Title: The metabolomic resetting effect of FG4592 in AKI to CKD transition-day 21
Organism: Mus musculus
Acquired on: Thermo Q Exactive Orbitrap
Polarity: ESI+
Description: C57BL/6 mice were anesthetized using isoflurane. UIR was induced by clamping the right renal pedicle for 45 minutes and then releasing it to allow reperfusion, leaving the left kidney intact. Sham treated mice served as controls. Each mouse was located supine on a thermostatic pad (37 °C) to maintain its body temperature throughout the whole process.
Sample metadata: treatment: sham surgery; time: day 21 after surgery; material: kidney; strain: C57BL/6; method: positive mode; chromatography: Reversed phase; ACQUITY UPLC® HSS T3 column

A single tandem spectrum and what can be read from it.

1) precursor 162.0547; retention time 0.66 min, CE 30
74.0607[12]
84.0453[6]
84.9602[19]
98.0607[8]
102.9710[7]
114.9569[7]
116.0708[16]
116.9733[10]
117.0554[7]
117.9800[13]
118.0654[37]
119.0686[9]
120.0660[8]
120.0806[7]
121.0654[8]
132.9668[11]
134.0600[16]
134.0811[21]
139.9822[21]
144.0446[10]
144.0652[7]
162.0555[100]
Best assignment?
C9H8NO2+; most likely C9H7NO2 as [M+H]+. No structure assigned. The spectrum may be mixed.
